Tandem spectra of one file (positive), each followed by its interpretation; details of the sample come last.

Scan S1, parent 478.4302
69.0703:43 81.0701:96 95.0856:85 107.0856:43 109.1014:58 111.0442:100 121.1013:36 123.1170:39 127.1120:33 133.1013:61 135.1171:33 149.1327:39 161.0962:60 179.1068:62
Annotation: Low-mass fragments fit 149.1327 C11H17+, 127.1120 C8H15O+, 123.1170 C9H15+, 111.0442 C6H7O2+, 109.1014 C8H13+, 107.0856 C8H11+, 95.0856 C7H11+, 81.0701 C6H9+, 69.0703 C5H9+. Observed at 364 s.

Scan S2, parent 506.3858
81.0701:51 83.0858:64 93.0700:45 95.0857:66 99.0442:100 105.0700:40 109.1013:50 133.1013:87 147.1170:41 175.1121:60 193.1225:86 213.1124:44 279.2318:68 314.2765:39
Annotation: Best ion formula, uncertain: C27H54NO7+. Observed at 344 s.

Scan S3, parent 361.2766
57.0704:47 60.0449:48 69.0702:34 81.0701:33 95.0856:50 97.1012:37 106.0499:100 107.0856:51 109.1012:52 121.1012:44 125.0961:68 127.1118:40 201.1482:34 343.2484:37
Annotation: Low-mass fragments fit 109.1012 C8H13+, 107.0856 C8H11+, 106.0499 C3H8NO3+, 97.1012 C7H13+, 95.0856 C7H11+, 81.0701 C6H9+, 69.0702 C5H9+, 60.0449 C2H6NO+, 57.0704 C4H9+. Observed at 298 s.

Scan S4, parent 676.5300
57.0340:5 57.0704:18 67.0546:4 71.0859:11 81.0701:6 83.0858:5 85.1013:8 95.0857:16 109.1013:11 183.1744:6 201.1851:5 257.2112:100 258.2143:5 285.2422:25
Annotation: Ranked ion formulas (unconfirmed): C44H70NO4+, score 0.52; C37H75NO7P+, score 0.17. Assuming C44H70NO4+: main product ions: 285.2422 C17H33O3+, 257.2112 C15H29O3+, 201.1851 C12H25O2+, 183.1744 C12H23O+, 109.1013 C8H13+, 95.0857 C7H11+, 85.1013 C6H13+, 83.0858 C6H11+, 81.0701 C6H9+, 71.0859 C5H11+, 57.0704 C4H9+, 57.0340 C3H5O+. Observed at 413 s.

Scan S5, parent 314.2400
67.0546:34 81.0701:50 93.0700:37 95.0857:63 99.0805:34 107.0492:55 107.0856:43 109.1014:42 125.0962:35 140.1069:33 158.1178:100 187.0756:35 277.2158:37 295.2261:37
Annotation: Best ion formula, uncertain: C18H33O4+. The selected precursor is its M+1 isotope peak. (p = 0.60). Observed at 248 s.

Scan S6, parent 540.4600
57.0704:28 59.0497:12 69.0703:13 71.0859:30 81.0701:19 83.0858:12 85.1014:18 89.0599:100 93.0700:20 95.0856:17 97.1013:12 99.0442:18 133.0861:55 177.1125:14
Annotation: Low-mass fragments fit 99.0442 C5H7O2+, 97.1013 C7H13+, 95.0856 C7H11+, 93.0700 C7H9+, 89.0599 C4H9O2+, 85.1014 C6H13+, 83.0858 C6H11+, 81.0701 C6H9+, 71.0859 C5H11+, 69.0703 C5H9+, 59.0497 C3H7O+, 57.0704 C4H9+. Observed at 343 s.

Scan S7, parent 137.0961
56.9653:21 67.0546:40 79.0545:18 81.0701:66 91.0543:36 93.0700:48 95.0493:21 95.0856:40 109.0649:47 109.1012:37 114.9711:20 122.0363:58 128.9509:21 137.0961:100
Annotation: The ion is C9H13O+. A better scan would help confirm this. (p = 0.98). Observed at 89 s.
Peaks: m/z 67.0546 C5H7+ loss of C4H6O; m/z 79.0545 C6H7+ loss of C3H6O; m/z 81.0701 C6H9+ loss of C3H4O; m/z 91.0543 C7H7+ loss of C2H6O; m/z 93.0700 C7H9+ loss of C2H4O; m/z 95.0493 C6H7O+ loss of C3H6; m/z 95.0856 C7H11+ loss of C2H2O; m/z 109.0649 C7H9O+ loss of C2H4; m/z 109.1012 C8H13+ loss of CO; m/z 137.0961 precursor

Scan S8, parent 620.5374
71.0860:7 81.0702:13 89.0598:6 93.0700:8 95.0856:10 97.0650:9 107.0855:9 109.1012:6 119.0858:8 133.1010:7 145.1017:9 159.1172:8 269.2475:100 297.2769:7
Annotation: Ranked ion formulas (unconfirmed): C42H70NO2+, score 0.24. Low-mass fragments fit 159.1172 C12H15+, 145.1017 C11H13+, 119.0858 C9H11+, 109.1012 C8H13+, 107.0855 C8H11+, 97.0650 C6H9O+, 95.0856 C7H11+, 93.0700 C7H9+, 89.0598 C4H9O2+, 81.0702 C6H9+, 71.0860 C5H11+. Observed at 441 s.

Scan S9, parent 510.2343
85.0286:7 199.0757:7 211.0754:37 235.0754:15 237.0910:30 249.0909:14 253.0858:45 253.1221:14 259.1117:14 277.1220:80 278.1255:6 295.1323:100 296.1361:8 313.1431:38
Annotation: Likely formula C25H32O10 ([M+NH4]+, ion C25H36NO10+). (p = 1.00). Observed at 143 s.
Peaks: m/z 85.0286 C4H5O2+; m/z 199.0757 C13H11O2+; m/z 211.0754 C14H11O2+; m/z 235.0754 C16H11O2+; m/z 237.0910 C16H13O2+; m/z 249.0909 C17H13O2+; m/z 253.0858 C16H13O3+; m/z 253.1221 C17H17O2+; m/z 259.1117 C19H15O+; m/z 277.1220 C19H17O2+; m/z 313.1431 C19H21O4+ loss of C6H15NO6

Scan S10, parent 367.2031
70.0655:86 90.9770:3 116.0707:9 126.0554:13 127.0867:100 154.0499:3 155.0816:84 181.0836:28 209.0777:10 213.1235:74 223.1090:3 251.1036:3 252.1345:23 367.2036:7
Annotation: Low-mass fragments fit 126.0554 C6H8NO2+, 116.0707 C5H10NO2+, 70.0655 C4H8N+. Observed at 73 s.

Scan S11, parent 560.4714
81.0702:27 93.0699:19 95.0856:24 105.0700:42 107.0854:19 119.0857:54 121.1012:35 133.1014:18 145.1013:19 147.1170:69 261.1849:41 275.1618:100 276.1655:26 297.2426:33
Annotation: Low-mass fragments fit 145.1013 C11H13+, 119.0857 C9H11+, 107.0854 C8H11+, 105.0700 C8H9+, 95.0856 C7H11+, 93.0699 C7H9+, 81.0702 C6H9+. Observed at 397 s.

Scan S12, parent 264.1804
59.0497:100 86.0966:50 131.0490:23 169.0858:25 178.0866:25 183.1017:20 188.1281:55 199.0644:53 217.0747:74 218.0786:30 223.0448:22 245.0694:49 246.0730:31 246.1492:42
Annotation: Best ion formula, uncertain: C12H26NO5+. Observed at 54 s.

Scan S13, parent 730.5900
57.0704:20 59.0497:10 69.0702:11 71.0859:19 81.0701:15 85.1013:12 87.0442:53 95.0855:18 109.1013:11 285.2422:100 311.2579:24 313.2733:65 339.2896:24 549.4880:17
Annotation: Ranked ion formulas (unconfirmed): C45H81NO4P+, score 0.14. Low-mass fragments fit 109.1013 C8H13+, 95.0855 C7H11+, 87.0442 C4H7O2+, 85.1013 C6H13+, 81.0701 C6H9+, 71.0859 C5H11+, 69.0702 C5H9+, 59.0497 C3H7O+, 57.0704 C4H9+. Observed at 454 s.

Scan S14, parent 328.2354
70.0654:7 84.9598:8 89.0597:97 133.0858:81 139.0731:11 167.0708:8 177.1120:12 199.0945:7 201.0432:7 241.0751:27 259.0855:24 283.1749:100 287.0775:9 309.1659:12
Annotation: [M+NH4]+ of C14H30O7; best candidate, uncertain: CCOCCOCCOCCOCCOCCOCCO. Class: Organooxygen compounds. (p = 0.59). Observed at 85 s.
Peaks: m/z 89.0597 C4H9O2+; m/z 167.0708 C9H11O3+ loss of C5H23NO4; m/z 177.1120 C8H17O4+ loss of C6H17NO3; m/z 283.1749 C12H27O7+ loss of C2H7N
Structure candidates for C14H30O7 [M+NH4]+, most likely first: CCOCCOCCOCCOCCOCCOCCO 0.59; not listed 0.41

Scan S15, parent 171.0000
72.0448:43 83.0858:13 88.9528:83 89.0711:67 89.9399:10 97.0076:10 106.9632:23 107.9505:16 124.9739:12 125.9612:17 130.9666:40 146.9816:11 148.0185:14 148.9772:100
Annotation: Not annotated. Observed at 477 s.

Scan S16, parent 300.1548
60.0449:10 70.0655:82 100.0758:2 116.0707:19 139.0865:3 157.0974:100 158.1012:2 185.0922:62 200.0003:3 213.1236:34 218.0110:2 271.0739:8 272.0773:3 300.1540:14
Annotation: Likely Ser-Pro-Pro, NC(CO)C(=O)N1CCCC1C(=O)N1CCCC1C(=O)O or a close isomer (C13H21N3O5, [M+H]+). Class: Polypeptides. (p = 0.76). Observed at 34 s.
Peaks: m/z 60.0449 C2H6NO+; m/z 70.0655 C4H8N+; m/z 116.0707 C5H10NO2+ loss of C8H12N2O3; m/z 157.0974 C7H13N2O2+ loss of C6H9NO3; m/z 185.0922 C8H13N2O3+ loss of C5H9NO2; m/z 213.1236 C10H17N2O3+ loss of C3H5NO2; m/z 300.1540 precursor
Structure candidates for C13H21N3O5 [M+H]+, most likely first: Ser-Pro-Pro, NC(CO)C(=O)N1CCCC1C(=O)N1CCCC1C(=O)O 0.76; not listed 0.24

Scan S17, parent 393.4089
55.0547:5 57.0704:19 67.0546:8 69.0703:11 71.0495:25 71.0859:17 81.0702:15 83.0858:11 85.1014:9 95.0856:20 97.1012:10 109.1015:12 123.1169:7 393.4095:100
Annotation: Best ion formula, uncertain: C27H53O+. (p = 0.71). Observed at 455 s.
Peaks: m/z 55.0547 C4H7+; m/z 57.0704 C4H9+; m/z 67.0546 C5H7+; m/z 69.0703 C5H9+; m/z 71.0495 C4H7O+; m/z 71.0859 C5H11+; m/z 81.0702 C6H9+; m/z 83.0858 C6H11+; m/z 85.1014 C6H13+; m/z 95.0856 C7H11+; m/z 97.1012 C7H13+; m/z 109.1015 C8H13+; m/z 123.1169 C9H15+; m/z 393.4095 precursor
Structure candidates for C27H52O [M+H]+, most likely first: CCCCCCCCCCCCCCCCCCCCCCCC=CC(C)=O (in silico) 0.08; C=CCC(=O)CCCCCCCCCCCCCCCCCCCCCCC (in silico) 0.03; not listed 0.89

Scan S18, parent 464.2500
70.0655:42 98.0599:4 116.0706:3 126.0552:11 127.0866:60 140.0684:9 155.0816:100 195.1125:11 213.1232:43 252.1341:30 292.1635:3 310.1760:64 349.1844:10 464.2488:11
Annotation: Likely NCC(=O)N1CCCC1C(=O)N1CCCC1C(=O)N1CCCC1C(=O)N1CCCC1C(=O)O or a close isomer (C22H33N5O6, [M+H]+). Class: Polypeptides. (p = 0.74). Observed at 59 s.
Peaks: m/z 70.0655 C4H8N+; m/z 126.0552 C6H8NO2+; m/z 127.0866 C6H11N2O+; m/z 155.0816 C7H11N2O2+; m/z 195.1125 C10H15N2O2+; m/z 213.1232 C10H17N2O3+; m/z 252.1341 C12H18N3O3+; m/z 310.1760 C15H24N3O4+ loss of C7H10N2O2; m/z 464.2488 precursor
Structure candidates for C22H33N5O6 [M+H]+, most likely first: NCC(=O)N1CCCC1C(=O)N1CCCC1C(=O)N1CCCC1C(=O)N1CCCC1C(=O)O 0.74; not listed 0.26

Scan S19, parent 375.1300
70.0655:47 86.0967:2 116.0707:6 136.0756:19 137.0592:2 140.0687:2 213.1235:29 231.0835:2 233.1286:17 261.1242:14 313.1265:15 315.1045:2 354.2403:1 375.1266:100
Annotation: Ranked ion formulas (unconfirmed): C17H19N4O6+, score 0.66. Top candidate: [M+H]+ of C17H18N4O6. Assuming C17H19N4O6+: peaks explained: 261.1242 C14H17N2O3+, 233.1286 C13H17N2O2+, 136.0756 C8H10NO+, 116.0707 C5H10NO2+, 70.0655 C4H8N+. Observed at 66 s.

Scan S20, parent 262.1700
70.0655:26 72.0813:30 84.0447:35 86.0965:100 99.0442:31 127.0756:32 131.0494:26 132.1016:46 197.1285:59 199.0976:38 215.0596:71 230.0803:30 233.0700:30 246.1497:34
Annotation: Low-mass fragments fit 86.0965 C5H12N+, 84.0447 C4H6NO+, 72.0813 C4H10N+, 70.0655 C4H8N+. Observed at 41 s.

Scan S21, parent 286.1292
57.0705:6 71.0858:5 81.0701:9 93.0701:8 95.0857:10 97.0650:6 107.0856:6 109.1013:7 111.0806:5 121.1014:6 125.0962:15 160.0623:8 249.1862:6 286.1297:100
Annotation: Best ion formula, uncertain: C13H20NO6+. (p = 0.80). Observed at 241 s.
Peaks: m/z 57.0705 C4H9+; m/z 71.0858 C5H11+; m/z 81.0701 C6H9+; m/z 93.0701 C7H9+ loss of C6H11NO6; m/z 95.0857 C7H11+ loss of C6H9NO6; m/z 97.0650 C6H9O+ loss of C7H11NO5; m/z 107.0856 C8H11+ loss of C5H9NO6; m/z 109.1013 C8H13+ loss of C5H7NO6; m/z 111.0806 C7H11O+ loss of C6H9NO5; m/z 286.1297 precursor

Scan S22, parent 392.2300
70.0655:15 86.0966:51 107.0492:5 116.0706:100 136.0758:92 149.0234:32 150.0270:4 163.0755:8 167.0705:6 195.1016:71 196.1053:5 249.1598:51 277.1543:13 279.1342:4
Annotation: Low-mass fragments fit 116.0706 C5H10NO2+, 86.0966 C5H12N+, 70.0655 C4H8N+. Observed at 115 s.

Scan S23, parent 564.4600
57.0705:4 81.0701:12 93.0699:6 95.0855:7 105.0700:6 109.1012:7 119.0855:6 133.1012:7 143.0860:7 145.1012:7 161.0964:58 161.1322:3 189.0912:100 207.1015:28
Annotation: Ranked ion formulas (unconfirmed): C34H62NO5+, score 0.51. Top candidate: [M+NH4]+ of C34H58O5. Assuming C34H62NO5+: main product ions: 207.1015 C12H15O3+, 189.0912 C12H13O2+, 161.0964 C11H13O+, 145.1012 C11H13+, 143.0860 C11H11+, 119.0855 C9H11+, 109.1012 C8H13+, 105.0700 C8H9+, 95.0855 C7H11+, 93.0699 C7H9+, 81.0701 C6H9+. Observed at 411 s.

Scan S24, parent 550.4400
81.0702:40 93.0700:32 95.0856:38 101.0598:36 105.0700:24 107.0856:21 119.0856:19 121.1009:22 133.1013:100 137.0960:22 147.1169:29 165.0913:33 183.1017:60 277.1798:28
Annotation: Low-mass fragments fit 119.0856 C9H11+, 107.0856 C8H11+, 105.0700 C8H9+, 101.0598 C5H9O2+, 95.0856 C7H11+, 93.0700 C7H9+, 81.0702 C6H9+. Observed at 384 s.

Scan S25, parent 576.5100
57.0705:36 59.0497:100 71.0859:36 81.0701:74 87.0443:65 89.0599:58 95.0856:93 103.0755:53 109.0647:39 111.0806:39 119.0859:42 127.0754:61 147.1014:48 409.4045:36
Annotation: Ranked ion formulas (unconfirmed): C35H66N3O3+, score 0.44. Low-mass fragments fit 127.0754 C7H11O2+, 119.0859 C9H11+, 111.0806 C7H11O+, 103.0755 C5H11O2+, 95.0856 C7H11+, 89.0599 C4H9O2+, 87.0443 C4H7O2+, 81.0701 C6H9+, 71.0859 C5H11+, 59.0497 C3H7O+, 57.0705 C4H9+. Observed at 424 s.

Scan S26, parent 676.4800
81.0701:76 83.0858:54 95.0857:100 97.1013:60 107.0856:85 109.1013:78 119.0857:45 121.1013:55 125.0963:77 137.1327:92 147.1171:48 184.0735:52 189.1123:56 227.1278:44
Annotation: Ranked ion formulas (unconfirmed): C39H66NO8+, score 0.46. Low-mass fragments fit 137.1327 C10H17+, 119.0857 C9H11+, 109.1013 C8H13+, 107.0856 C8H11+, 97.1013 C7H13+, 95.0857 C7H11+, 83.0858 C6H11+, 81.0701 C6H9+. Observed at 330 s.

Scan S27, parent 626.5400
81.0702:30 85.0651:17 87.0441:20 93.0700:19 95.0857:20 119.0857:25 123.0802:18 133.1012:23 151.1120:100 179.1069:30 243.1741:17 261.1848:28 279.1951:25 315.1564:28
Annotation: Low-mass fragments fit 151.1120 C10H15O+, 119.0857 C9H11+, 95.0857 C7H11+, 93.0700 C7H9+, 87.0441 C4H7O2+, 85.0651 C5H9O+, 81.0702 C6H9+. Observed at 450 s.

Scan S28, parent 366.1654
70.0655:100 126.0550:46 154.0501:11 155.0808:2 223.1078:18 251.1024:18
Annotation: Likely formula C17H23N3O6 ([M+H]+, ion C17H24N3O6+). (p = 0.87). Observed at 83 s.
Peaks: m/z 70.0655 C4H8N+; m/z 126.0550 C6H8NO2+; m/z 154.0501 C7H8NO3+; m/z 223.1078 C11H15N2O3+ loss of C6H9NO3; m/z 251.1024 C12H15N2O4+ loss of C5H9NO2

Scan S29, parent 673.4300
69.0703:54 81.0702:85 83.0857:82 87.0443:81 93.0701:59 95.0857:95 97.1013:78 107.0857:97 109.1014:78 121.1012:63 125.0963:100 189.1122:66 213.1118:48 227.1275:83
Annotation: Ranked ion formulas (unconfirmed): C39H61O9+, score 0.63; C32H66O12P+, score 0.08. Top candidate: [M+H]+ of C39H60O9. Assuming C39H61O9+: fragments: 227.1275 C12H19O4+, 213.1118 C11H17O4+, 189.1122 C9H17O4+, 109.1014 C8H13+, 107.0857 C8H11+, 97.1013 C7H13+, 95.0857 C7H11+, 93.0701 C7H9+, 87.0443 C4H7O2+, 83.0857 C6H11+, 81.0702 C6H9+, 69.0703 C5H9+. Observed at 327 s.

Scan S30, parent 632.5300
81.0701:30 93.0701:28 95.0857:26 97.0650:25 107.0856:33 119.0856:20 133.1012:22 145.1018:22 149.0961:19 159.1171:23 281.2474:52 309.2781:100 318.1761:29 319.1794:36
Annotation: Low-mass fragments fit 159.1171 C12H15+, 145.1018 C11H13+, 119.0856 C9H11+, 107.0856 C8H11+, 97.0650 C6H9O+, 95.0857 C7H11+, 93.0701 C7H9+, 81.0701 C6H9+. Observed at 422 s.

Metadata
Sample origin: Homo sapiens
MS platform: Q Exactive
Study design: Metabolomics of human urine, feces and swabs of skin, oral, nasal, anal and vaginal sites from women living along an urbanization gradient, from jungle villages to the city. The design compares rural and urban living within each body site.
This injection: method: C18 positive ESI, Q Exactive; extract: ethanol-water (9:1); material: oral cavity; clinical group: healthy
Project: Amerindians UrbanizationGradient
Accession: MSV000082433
